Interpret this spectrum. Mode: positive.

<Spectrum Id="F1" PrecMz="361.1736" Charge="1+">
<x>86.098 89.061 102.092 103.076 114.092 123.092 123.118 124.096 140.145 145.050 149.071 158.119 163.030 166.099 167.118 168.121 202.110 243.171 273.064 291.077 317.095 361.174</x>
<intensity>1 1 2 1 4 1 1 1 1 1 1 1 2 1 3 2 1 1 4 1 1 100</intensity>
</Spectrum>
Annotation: Likely formula C17H26N2O5 ([M+Na]+, ion C17H26N2NaO5+). Another ion of the same compound would help confirm this. Confidence 0.75. Eluted at 2.2 min.
Peak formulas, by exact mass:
m/z 361.174 C17H26N2NaO5+ (precursor)
m/z 202.110 C12H14N2O+•
m/z 167.118 C9H15N2O+
m/z 166.099 C10H14O2+•
m/z 158.119 C8H16NO2+
m/z 149.071 C8H9N2O+
m/z 145.050 C6H9O4+
m/z 123.118 C9H15+
m/z 123.092 C7H11N2+
m/z 114.092 C6H12NO+
m/z 103.076 C5H11O2+
m/z 102.092 C5H12NO+
m/z 86.098 C5H12N+

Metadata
Species: Homo sapiens
Acquired on: Q Exactive
Preparation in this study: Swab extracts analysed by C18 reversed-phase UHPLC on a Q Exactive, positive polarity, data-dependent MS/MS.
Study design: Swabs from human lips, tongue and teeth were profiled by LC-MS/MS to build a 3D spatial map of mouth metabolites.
Method: C18 RP-UHPLC, Q Exactive, positive mode
Material: mouth swab
Dataset: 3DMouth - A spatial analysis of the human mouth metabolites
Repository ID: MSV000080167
